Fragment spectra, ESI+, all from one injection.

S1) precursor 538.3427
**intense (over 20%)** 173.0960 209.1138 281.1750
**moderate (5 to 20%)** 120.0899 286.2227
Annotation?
Likely formula C29H44O8 ([M+NH4]+, ion C29H48NO8+). Class: Benzene and substituted derivatives. This scan alone may not settle the call. tR 523 s.
Possible structures for C29H44O8 [M+NH4]+ (probability): COCC(C)OCC(O)COc1ccc(C(C)(C)c2ccc(OCC(O)COC(C)COC)cc2)cc1 (in silico): 16% | something else: 84%
Annotated peaks: m/z 173.0960 C12H13O+ | m/z 281.1750 C16H25O4+

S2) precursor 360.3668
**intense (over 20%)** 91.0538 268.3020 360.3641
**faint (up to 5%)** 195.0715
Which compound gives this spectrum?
Tentatively Cetalkonium, CCCCCCCCCCCCCCCC[N+](C)(C)Cc1ccccc1 or a related isomer (C25H46N, [M]+). Class: Benzene and substituted derivatives. This scan alone may not settle the call. tR 524 s.
Possible structures for C25H46N [M]+ (probability): Cetalkonium, CCCCCCCCCCCCCCCC[N+](C)(C)Cc1ccccc1: 54% | benzyl(trihexyl)azanium, CCCCCC[N+](CCCCCC)(CCCCCC)Cc1ccccc1: 5% | something else: 41%
Annotated peaks: m/z 91.0538 C7H7+ | m/z 360.3641 C25H46N+ (precursor)

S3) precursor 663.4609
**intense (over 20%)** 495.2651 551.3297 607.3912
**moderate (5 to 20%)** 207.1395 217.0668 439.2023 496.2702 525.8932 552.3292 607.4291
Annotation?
[M+H]+ of C42H63O4P, probably Tris(2,4-di-tert-butylphenyl)phosphate, CC(C)(C)c1ccc(OP(=O)(Oc2ccc(C(C)(C)C)cc2C(C)(C)C)Oc2ccc(C(C)(C)C)cc2C(C)(C)C)c(C(C)(C)C)c1. Class: Organic phosphoric acids and derivatives. tR 529 s.
Possible structures for C42H63O4P [M+H]+ (probability): Tris(2,4-di-tert-butylphenyl)phosphate, CC(C)(C)c1ccc(OP(=O)(Oc2ccc(C(C)(C)C)cc2C(C)(C)C)Oc2ccc(C(C)(C)C)cc2C(C)(C)C)c(C(C)(C)C)c1: 81% | something else: 19%
Annotated peaks: m/z 439.2023 C26H32O4P+ | m/z 495.2651 C30H40O4P+ | m/z 551.3297 C34H48O4P+ | m/z 607.3912 C38H56O4P+ loss of C4H8 | m/z 607.4291 C39H60O3P+ loss of C3H4O

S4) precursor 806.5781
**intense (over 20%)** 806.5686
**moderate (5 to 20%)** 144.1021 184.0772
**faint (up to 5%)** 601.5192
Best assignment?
Likely formula C46H80NO8P ([M+H]+, ion C46H81NO8P+). Class: Glycerophospholipids. tR 539 s.
Annotated peaks: m/z 144.1021 C7H14NO2+ | m/z 601.5192 C39H69O4+ | m/z 806.5686 C46H81NO8P+ (precursor)

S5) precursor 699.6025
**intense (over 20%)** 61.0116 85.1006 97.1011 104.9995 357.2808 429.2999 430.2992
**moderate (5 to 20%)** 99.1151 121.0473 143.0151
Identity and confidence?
By mass alone: 97.1011 C7H13+, 85.1006 C6H13+. tR 547 s.

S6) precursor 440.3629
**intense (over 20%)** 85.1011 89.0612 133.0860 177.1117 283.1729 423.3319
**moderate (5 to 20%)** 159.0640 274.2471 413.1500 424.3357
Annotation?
Tentatively CCCCCCCCCCOCCOCCOCCOCCOCCOCCO or a related isomer (C22H46O7, [M+NH4]+). Class: Organooxygen compounds. tR 554 s.
Possible structures for C22H46O7 [M+NH4]+ (probability): CCCCCCCCCCOCCOCCOCCOCCOCCOCCO: 42% | CCCCCCCCC(C)OCCOCCOCCOCCOCCOCCO (in silico): 5% | CCCCCC(CCC)COCCOCCOCCOCCOCCOCCO: 5% | something else: 48%
Annotated peaks: m/z 85.1011 C6H13+ | m/z 133.0860 C6H13O3+ | m/z 159.0640 C7H11O4+ | m/z 177.1117 C8H17O4+ | m/z 283.1729 C12H27O7+ | m/z 423.3319 C22H47O7+ loss of NH3

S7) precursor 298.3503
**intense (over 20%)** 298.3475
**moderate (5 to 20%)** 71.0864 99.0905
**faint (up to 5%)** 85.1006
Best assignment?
Tentative composition C20H44N+. Class: Organonitrogen compounds. tR 570 s.
Annotated peaks: m/z 71.0864 C5H11+ | m/z 85.1006 C6H13+ | m/z 298.3475 C20H44N+ (precursor)

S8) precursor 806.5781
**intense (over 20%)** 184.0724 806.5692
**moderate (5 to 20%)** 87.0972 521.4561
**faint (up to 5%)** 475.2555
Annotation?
Likely formula C46H80NO8P ([M+H]+, ion C46H81NO8P+). Class: Glycerophospholipids. tR 579 s.
Annotated peaks: m/z 184.0724 C5H15NO4P+ | m/z 521.4561 C33H61O4+ | m/z 806.5692 C46H81NO8P+ (precursor)

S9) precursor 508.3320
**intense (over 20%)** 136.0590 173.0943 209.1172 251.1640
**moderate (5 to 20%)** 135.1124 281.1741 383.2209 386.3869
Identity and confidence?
Likely formula C28H42O7 ([M+NH4]+, ion C28H46NO7+). Class: Benzene and substituted derivatives. This scan alone may not settle the call. tR 580 s.
Possible structures for C28H42O7 [M+NH4]+ (probability): COCC(C)OCC(O)COc1ccc(C(C)(C)c2ccc(OCC(O)COC(C)C)cc2)cc1 (in silico): 14% | something else: 86%
Annotated peaks: m/z 209.1172 C12H17O3+ | m/z 251.1640 C15H23O3+ | m/z 281.1741 C16H25O4+

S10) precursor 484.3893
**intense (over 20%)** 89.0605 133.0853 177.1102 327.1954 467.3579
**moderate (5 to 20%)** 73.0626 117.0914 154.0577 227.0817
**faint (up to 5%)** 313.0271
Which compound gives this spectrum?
Tentatively CCCCCCCCCCOCCOCCOCCOCCOCCOCCOCCO or a related isomer (C24H50O8, [M+NH4]+). Class: Organooxygen compounds. tR 585 s.
Possible structures for C24H50O8 [M+NH4]+ (probability): CCCCCCCCCCOCCOCCOCCOCCOCCOCCOCCO: 33% | CC(C)CCCCCCCOCCOCCOCCOCCOCCOCCOCCO: 6% | something else: 61%
Annotated peaks: m/z 89.0605 C4H9O2+ | m/z 117.0914 C6H13O2+ | m/z 133.0853 C6H13O3+ | m/z 467.3579 C24H51O8+ loss of NH3

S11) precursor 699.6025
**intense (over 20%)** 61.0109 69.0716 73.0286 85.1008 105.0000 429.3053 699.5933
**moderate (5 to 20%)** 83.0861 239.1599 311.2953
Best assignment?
Tentative composition C42H83O5S+. This scan alone may not settle the call. tR 597 s.
Possible structures for C42H82O5S [M+H]+ (probability): octadecyl 3-(3-octadecoxy-3-oxopropyl)sulfinylpropanoate, CCCCCCCCCCCCCCCCCCOC(=O)CCS(=O)CCC(=O)OCCCCCCCCCCCCCCCCCC: 24% | something else: 76%
Annotated peaks: m/z 61.0109 C2H5S+ | m/z 73.0286 C3H5O2+ | m/z 83.0861 C6H11+ | m/z 85.1008 C6H13+ | m/z 105.0000 C3H5O2S+ | m/z 311.2953 C20H39O2+ | m/z 429.3053 C24H45O4S+ | m/z 699.5933 C42H83O5S+ (precursor)

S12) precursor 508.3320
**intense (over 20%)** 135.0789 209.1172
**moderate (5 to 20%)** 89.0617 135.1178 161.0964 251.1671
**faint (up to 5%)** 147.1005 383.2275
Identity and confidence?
Likely formula C28H42O7 ([M+NH4]+, ion C28H46NO7+). Class: Benzene and substituted derivatives. tR 602 s.
Annotated peaks: m/z 135.1178 C10H15+ | m/z 147.1005 C7H15O3+ | m/z 161.0964 C11H13O+ | m/z 209.1172 C12H17O3+ | m/z 251.1671 C18H21N+•

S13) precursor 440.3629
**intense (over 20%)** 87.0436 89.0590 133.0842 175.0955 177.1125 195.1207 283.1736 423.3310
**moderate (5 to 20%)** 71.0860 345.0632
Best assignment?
Tentatively CCCCCCCCCCOCCOCCOCCOCCOCCOCCO or a related isomer (C22H46O7, [M+NH4]+). Class: Organooxygen compounds. tR 604 s.
Possible structures for C22H46O7 [M+NH4]+ (probability): CCCCCCCCCCOCCOCCOCCOCCOCCOCCO: 42% | CCCCCCCCC(C)OCCOCCOCCOCCOCCOCCO (in silico): 5% | CCCCCC(CCC)COCCOCCOCCOCCOCCOCCO: 5% | something else: 48%
Annotated peaks: m/z 71.0860 C5H11+ | m/z 87.0436 C4H7O2+ | m/z 89.0590 C4H9O2+ | m/z 175.0955 C8H15O4+ | m/z 177.1125 C8H17O4+ | m/z 283.1736 C12H27O7+ | m/z 423.3310 C22H47O7+ loss of NH3

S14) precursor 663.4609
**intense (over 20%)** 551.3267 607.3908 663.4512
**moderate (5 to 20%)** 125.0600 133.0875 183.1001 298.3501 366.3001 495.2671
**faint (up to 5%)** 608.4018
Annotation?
[M+H]+ of C42H63O4P; probably Tris(2,4-di-tert-butylphenyl)phosphate, CC(C)(C)c1ccc(OP(=O)(Oc2ccc(C(C)(C)C)cc2C(C)(C)C)Oc2ccc(C(C)(C)C)cc2C(C)(C)C)c(C(C)(C)C)c1 or a near isomer. Class: Organic phosphoric acids and derivatives. tR 611 s.
Possible structures for C42H63O4P [M+H]+ (probability): Tris(2,4-di-tert-butylphenyl)phosphate, CC(C)(C)c1ccc(OP(=O)(Oc2ccc(C(C)(C)C)cc2C(C)(C)C)Oc2ccc(C(C)(C)C)cc2C(C)(C)C)c(C(C)(C)C)c1: 37% | something else: 63%
Annotated peaks: m/z 495.2671 C30H40O4P+ | m/z 551.3267 C34H48O4P+ | m/z 607.3908 C38H56O4P+ loss of C4H8 | m/z 663.4512 C42H64O4P+ (precursor)

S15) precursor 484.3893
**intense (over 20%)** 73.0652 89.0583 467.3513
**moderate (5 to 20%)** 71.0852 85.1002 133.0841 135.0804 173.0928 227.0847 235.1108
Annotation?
Likely formula C24H50O8 ([M+NH4]+, ion C24H54NO8+). tR 620 s.

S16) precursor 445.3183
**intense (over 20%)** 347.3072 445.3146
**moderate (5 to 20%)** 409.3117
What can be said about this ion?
Composition C22H46NaO7+; not identified further. This ion alone may not settle the call. tR 638 s.

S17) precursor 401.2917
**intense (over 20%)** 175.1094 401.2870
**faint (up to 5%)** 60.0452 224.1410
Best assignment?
Tentatively 2-[2-[2-[2-(2-decoxyethoxy)ethoxy]ethoxy]ethoxy]ethanol, CCCCCCCCCCOCCOCCOCCOCCOCCO or a related isomer (C20H42O6, [M+Na]+). Class: Organooxygen compounds. This ion alone may not settle the call. tR 657 s.

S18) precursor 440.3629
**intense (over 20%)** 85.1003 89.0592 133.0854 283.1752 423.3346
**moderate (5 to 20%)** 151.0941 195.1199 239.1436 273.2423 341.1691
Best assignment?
Tentatively CCCCCCCCCCOCCOCCOCCOCCOCCOCCO or a related isomer (C22H46O7, [M+NH4]+). Class: Organooxygen compounds. tR 671 s.
Possible structures for C22H46O7 [M+NH4]+ (probability): CCCCCCCCCCOCCOCCOCCOCCOCCOCCO: 42% | CCCCCCCCC(C)OCCOCCOCCOCCOCCOCCO (in silico): 5% | CCCCCC(CCC)COCCOCCOCCOCCOCCOCCO: 5% | something else: 48%
Annotated peaks: m/z 85.1003 C6H13+ | m/z 89.0592 C4H9O2+ | m/z 133.0854 C6H13O3+ | m/z 283.1752 C12H27O7+

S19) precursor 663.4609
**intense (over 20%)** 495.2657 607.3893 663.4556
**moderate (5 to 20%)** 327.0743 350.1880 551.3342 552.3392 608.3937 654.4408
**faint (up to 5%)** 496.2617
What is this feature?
[M+H]+ of C42H63O4P, probably Tris(2,4-di-tert-butylphenyl)phosphate, CC(C)(C)c1ccc(OP(=O)(Oc2ccc(C(C)(C)C)cc2C(C)(C)C)Oc2ccc(C(C)(C)C)cc2C(C)(C)C)c(C(C)(C)C)c1. Class: Organic phosphoric acids and derivatives. tR 677 s.
Possible structures for C42H63O4P [M+H]+ (probability): Tris(2,4-di-tert-butylphenyl)phosphate, CC(C)(C)c1ccc(OP(=O)(Oc2ccc(C(C)(C)C)cc2C(C)(C)C)Oc2ccc(C(C)(C)C)cc2C(C)(C)C)c(C(C)(C)C)c1: 86% | something else: 14%
Annotated peaks: m/z 495.2657 C30H40O4P+ | m/z 607.3893 C38H56O4P+ loss of C4H8 | m/z 663.4556 C42H64O4P+ (precursor)

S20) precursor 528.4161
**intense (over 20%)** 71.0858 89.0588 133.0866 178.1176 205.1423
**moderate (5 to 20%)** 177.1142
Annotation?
Tentatively CCCCCCCCCCOCCOCCOCCOCCOCCOCCOCCOCCO or a related isomer (C26H54O9, [M+NH4]+). Class: Organooxygen compounds. tR 678 s.
Possible structures for C26H54O9 [M+NH4]+ (probability): CCCCCCCCCCOCCOCCOCCOCCOCCOCCOCCOCCO: 37% | something else: 63%
Annotated peaks: m/z 71.0858 C5H11+ | m/z 89.0588 C4H9O2+ | m/z 133.0866 C6H13O3+ | m/z 205.1423 C10H21O4+

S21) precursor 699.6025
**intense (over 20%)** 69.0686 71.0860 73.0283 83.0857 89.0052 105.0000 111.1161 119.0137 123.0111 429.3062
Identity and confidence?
Tentative composition C42H83O5S+. tR 680 s.
Possible structures for C42H82O5S [M+H]+ (probability): octadecyl 3-(3-octadecoxy-3-oxopropyl)sulfinylpropanoate, CCCCCCCCCCCCCCCCCCOC(=O)CCS(=O)CCC(=O)OCCCCCCCCCCCCCCCCCC: 8% | CCCCCCCCCCCCCCCCCCOC(=O)CCSCCC(=O)OCCCCCCCCCCCCCCCCCCO (in silico): 4% | CC(C)CCCCCCCCCCCCCCCOC(=O)CC[S+]([O-])CCC(=O)OCCCCCCCCCCCCCCCC(C)C (in silico): 4% | something else: 84%
Annotated peaks: m/z 71.0860 C5H11+ | m/z 73.0283 C3H5O2+ | m/z 83.0857 C6H11+ | m/z 89.0052 C3H5OS+ | m/z 105.0000 C3H5O2S+ | m/z 111.1161 C8H15+ | m/z 123.0111 C3H7O3S+

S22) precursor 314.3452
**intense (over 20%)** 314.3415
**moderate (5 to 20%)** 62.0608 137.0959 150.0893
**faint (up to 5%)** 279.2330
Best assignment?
Tentative composition C20H44NO+. This scan alone may not settle the call. tR 693 s.

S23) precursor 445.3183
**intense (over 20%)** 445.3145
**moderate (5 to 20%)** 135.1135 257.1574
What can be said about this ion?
Likely formula C22H46O7 ([M+Na]+, ion C22H46NaO7+). This ion alone may not settle the call. tR 696 s.

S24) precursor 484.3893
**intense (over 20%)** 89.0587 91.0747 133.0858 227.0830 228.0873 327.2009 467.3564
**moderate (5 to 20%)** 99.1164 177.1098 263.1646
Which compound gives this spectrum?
Tentatively CCCCCCCCCCOCCOCCOCCOCCOCCOCCOCCO or a related isomer (C24H50O8, [M+NH4]+). Class: Organooxygen compounds. tR 710 s.
Possible structures for C24H50O8 [M+NH4]+ (probability): CCCCCCCCCCOCCOCCOCCOCCOCCOCCOCCO: 44% | CCCCCC(CCC)COCCOCCOCCOCCOCCOCCOCCO: 6% | CC(C)CCCCCCCOCCOCCOCCOCCOCCOCCOCCO: 3% | something else: 47%
Annotated peaks: m/z 89.0587 C4H9O2+ | m/z 91.0747 C4H11O2+ | m/z 99.1164 C7H15+ | m/z 133.0858 C6H13O3+ | m/z 263.1646 C16H23O3+ | m/z 327.2009 C14H31O8+ | m/z 467.3564 C24H51O8+ loss of NH3

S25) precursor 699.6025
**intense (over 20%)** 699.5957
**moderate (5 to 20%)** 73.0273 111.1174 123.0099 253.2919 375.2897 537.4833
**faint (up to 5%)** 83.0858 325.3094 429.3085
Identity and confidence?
By mass alone: 111.1174 C8H15+, 83.0858 C6H11+, 73.0273 C3H5O2+. tR 716 s.

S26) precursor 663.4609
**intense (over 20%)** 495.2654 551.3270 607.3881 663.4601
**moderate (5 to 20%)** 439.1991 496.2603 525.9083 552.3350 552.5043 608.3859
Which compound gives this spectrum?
[M+H]+ of C42H63O4P, probably Tris(2,4-di-tert-butylphenyl)phosphate, CC(C)(C)c1ccc(OP(=O)(Oc2ccc(C(C)(C)C)cc2C(C)(C)C)Oc2ccc(C(C)(C)C)cc2C(C)(C)C)c(C(C)(C)C)c1. Class: Organic phosphoric acids and derivatives. tR 728 s.
Possible structures for C42H63O4P [M+H]+ (probability): Tris(2,4-di-tert-butylphenyl)phosphate, CC(C)(C)c1ccc(OP(=O)(Oc2ccc(C(C)(C)C)cc2C(C)(C)C)Oc2ccc(C(C)(C)C)cc2C(C)(C)C)c(C(C)(C)C)c1: 81% | something else: 19%
Annotated peaks: m/z 495.2654 C30H40O4P+ | m/z 551.3270 C34H48O4P+ | m/z 552.3350 C34H49O4P+• | m/z 607.3881 C38H56O4P+ loss of C4H8 | m/z 663.4601 C42H64O4P+ (precursor)

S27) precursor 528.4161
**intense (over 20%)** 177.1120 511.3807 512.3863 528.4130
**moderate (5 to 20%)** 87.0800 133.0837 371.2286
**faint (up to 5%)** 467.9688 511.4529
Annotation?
Tentatively CCCCCCCCCCOCCOCCOCCOCCOCCOCCOCCOCCO or a related isomer (C26H54O9, [M+NH4]+). Class: Organooxygen compounds. tR 736 s.
Possible structures for C26H54O9 [M+NH4]+ (probability): CCCCCCCCCCOCCOCCOCCOCCOCCOCCOCCOCCO: 29% | CC(C)CCCCCCCOCCOCCOCCOCCOCCOCCOCCOCCO: 5% | CCCCCC(CCC)COCCOCCOCCOCCOCCOCCOCCOCCO: 4% | something else: 62%
Annotated peaks: m/z 87.0800 C5H11O+ | m/z 177.1120 C8H17O4+ | m/z 371.2286 C16H35O9+ | m/z 511.3807 C26H55O9+ loss of NH3 | m/z 528.4130 C26H58NO9+ (precursor)

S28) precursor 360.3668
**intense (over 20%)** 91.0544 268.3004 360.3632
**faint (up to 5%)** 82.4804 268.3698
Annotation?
Cetalkonium, CCCCCCCCCCCCCCCC[N+](C)(C)Cc1ccccc1 or a close isomer (C25H46N, [M]+). Class: Benzene and substituted derivatives. tR 739 s.
Possible structures for C25H46N [M]+ (probability): Cetalkonium, CCCCCCCCCCCCCCCC[N+](C)(C)Cc1ccccc1: 47% | something else: 53%
Annotated peaks: m/z 91.0544 C7H7+ | m/z 268.3004 C18H38N+ loss of C7H8 | m/z 360.3632 C25H46N+ (precursor)

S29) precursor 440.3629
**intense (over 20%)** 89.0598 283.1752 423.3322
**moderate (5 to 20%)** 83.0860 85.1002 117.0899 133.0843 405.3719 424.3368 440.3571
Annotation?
Tentatively CCCCCCCCCCOCCOCCOCCOCCOCCOCCO or a related isomer (C22H46O7, [M+NH4]+). Class: Organooxygen compounds. tR 740 s.
Possible structures for C22H46O7 [M+NH4]+ (probability): CCCCCCCCCCOCCOCCOCCOCCOCCOCCO: 42% | CCCCCCCCC(C)OCCOCCOCCOCCOCCOCCO (in silico): 5% | CCCCCC(CCC)COCCOCCOCCOCCOCCOCCO: 5% | something else: 48%
Annotated peaks: m/z 83.0860 C6H11+ | m/z 85.1002 C6H13+ | m/z 89.0598 C4H9O2+ | m/z 117.0899 C6H13O2+ | m/z 283.1752 C12H27O7+ | m/z 423.3322 C22H47O7+ loss of NH3 | m/z 440.3571 C22H50NO7+ (precursor)

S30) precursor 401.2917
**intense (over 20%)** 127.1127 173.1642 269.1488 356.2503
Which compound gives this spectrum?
Tentative composition C20H42NaO6+. This ion alone may not settle the call. tR 757 s.

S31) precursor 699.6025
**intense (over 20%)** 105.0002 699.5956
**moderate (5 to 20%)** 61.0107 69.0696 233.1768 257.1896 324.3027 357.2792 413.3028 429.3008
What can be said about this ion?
Likely formula C42H82O5S ([M+H]+, ion C42H83O5S+). This scan alone may not settle the call. tR 767 s.
Possible structures for C42H82O5S [M+H]+ (probability): octadecyl 3-(3-octadecoxy-3-oxopropyl)sulfinylpropanoate, CCCCCCCCCCCCCCCCCCOC(=O)CCS(=O)CCC(=O)OCCCCCCCCCCCCCCCCCC: 27% | something else: 73%
Annotated peaks: m/z 61.0107 C2H5S+ | m/z 69.0696 C5H9+ | m/z 105.0002 C3H5O2S+ | m/z 257.1896 C18H25O+ | m/z 357.2792 C24H37O2+ | m/z 429.3008 C24H45O4S+ | m/z 699.5956 C42H83O5S+ (precursor)

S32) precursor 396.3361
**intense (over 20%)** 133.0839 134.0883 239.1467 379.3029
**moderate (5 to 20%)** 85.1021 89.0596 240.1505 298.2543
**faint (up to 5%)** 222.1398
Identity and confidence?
Composition C20H46NO6+; not identified further. This scan alone may not settle the call. tR 773 s.

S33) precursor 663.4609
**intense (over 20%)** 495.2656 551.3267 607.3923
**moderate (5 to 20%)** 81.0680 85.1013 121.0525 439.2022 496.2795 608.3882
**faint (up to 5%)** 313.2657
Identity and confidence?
[M+H]+ of C42H63O4P; probably Tris(2,4-di-tert-butylphenyl)phosphate, CC(C)(C)c1ccc(OP(=O)(Oc2ccc(C(C)(C)C)cc2C(C)(C)C)Oc2ccc(C(C)(C)C)cc2C(C)(C)C)c(C(C)(C)C)c1 or a near isomer. Class: Organic phosphoric acids and derivatives. tR 777 s.
Possible structures for C42H63O4P [M+H]+ (probability): Tris(2,4-di-tert-butylphenyl)phosphate, CC(C)(C)c1ccc(OP(=O)(Oc2ccc(C(C)(C)C)cc2C(C)(C)C)Oc2ccc(C(C)(C)C)cc2C(C)(C)C)c(C(C)(C)C)c1: 39% | tris(3,5-ditert-butylphenyl) phosphate, CC(C)(C)c1cc(OP(=O)(Oc2cc(C(C)(C)C)cc(C(C)(C)C)c2)Oc2cc(C(C)(C)C)cc(C(C)(C)C)c2)cc(C(C)(C)C)c1: 4% | something else: 57%
Annotated peaks: m/z 85.1013 C6H13+ | m/z 439.2022 C26H32O4P+ | m/z 495.2656 C30H40O4P+ | m/z 551.3267 C34H48O4P+ | m/z 607.3923 C38H56O4P+ loss of C4H8

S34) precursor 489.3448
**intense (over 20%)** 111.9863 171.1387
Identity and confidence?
Likely formula C24H50O8 ([M+Na]+, ion C24H50NaO8+). Class: Organooxygen compounds. This ion alone may not settle the call. tR 781 s.
Annotated peaks: m/z 171.1387 C10H19O2+

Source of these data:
MS platform: 6560 Q-TOF LC/MS
Study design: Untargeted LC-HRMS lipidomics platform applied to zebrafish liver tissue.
Sample metadata: run type: pooled QC
Study: Lipidomics of zebrafish liver tissues
MassIVE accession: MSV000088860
